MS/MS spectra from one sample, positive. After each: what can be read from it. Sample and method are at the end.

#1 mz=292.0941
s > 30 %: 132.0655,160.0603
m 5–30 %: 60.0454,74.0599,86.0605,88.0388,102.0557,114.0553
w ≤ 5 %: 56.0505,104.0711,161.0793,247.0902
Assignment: Tentative formulas, best first: C13H14N3O5+ (89% of fragment height). Fragments with one fitting formula: 132.0655 C5H10NO3+, 114.0553 C5H8NO2+, 102.0557 C4H8NO2+, 88.0388 C3H6NO2+, 86.0605 C4H8NO+, 74.0599 C3H8NO+, 60.0454 C2H6NO+.

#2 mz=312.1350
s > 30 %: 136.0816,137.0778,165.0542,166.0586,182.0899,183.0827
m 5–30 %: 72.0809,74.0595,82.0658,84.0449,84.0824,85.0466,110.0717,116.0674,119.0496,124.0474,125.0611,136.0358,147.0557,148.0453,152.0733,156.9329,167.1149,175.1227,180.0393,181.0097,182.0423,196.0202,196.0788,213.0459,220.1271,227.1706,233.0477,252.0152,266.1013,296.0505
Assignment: Fragments with one fitting formula: 84.0449 C4H6NO+, 82.0658 C5H8N+, 74.0595 C3H8NO+, 72.0809 C4H10N+. Commonly read as 84.0449 (glutamate or glutamine fragment), though other structures fit.

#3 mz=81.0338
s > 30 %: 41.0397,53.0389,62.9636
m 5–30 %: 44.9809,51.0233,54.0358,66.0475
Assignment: Precursor loses CO to 53.0389. Fragments with one fitting formula: 53.0389 C4H5+, 51.0233 C4H3+, 41.0397 C3H5+.

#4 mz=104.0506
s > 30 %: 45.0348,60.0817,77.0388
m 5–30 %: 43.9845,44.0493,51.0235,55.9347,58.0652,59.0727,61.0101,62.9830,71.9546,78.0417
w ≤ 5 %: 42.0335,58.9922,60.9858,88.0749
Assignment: Precursor loses HCN to 77.0388. Fragments with one fitting formula: 77.0388 C6H5+, 51.0235 C4H3+.

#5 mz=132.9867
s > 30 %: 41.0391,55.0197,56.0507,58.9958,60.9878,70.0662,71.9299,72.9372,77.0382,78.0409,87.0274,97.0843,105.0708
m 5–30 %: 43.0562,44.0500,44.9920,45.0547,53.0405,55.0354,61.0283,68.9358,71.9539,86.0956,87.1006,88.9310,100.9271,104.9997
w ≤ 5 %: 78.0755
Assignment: Unassigned.

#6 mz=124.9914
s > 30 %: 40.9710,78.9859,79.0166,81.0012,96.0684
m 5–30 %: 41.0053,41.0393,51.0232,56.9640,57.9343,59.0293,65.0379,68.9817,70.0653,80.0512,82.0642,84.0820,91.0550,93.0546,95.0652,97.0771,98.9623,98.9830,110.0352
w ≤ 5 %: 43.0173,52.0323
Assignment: Precursor loses CO2 to 81.0012, CH2O2 to 78.9859. Fragments with one fitting formula: 51.0232 C4H3+.

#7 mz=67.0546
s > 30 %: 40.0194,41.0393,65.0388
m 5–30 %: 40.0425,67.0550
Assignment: Best ion formula, uncertain: C5H7+.

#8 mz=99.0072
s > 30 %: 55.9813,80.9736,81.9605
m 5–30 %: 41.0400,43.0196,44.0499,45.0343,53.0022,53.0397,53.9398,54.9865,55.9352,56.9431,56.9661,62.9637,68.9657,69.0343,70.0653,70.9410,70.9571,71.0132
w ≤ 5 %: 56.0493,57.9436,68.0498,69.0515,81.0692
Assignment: Likely inorganic or metal-containing ion. (p = 0.80).

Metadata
Organism: Homo sapiens
Instrument: 6545 Q-TOF LC/MS
Data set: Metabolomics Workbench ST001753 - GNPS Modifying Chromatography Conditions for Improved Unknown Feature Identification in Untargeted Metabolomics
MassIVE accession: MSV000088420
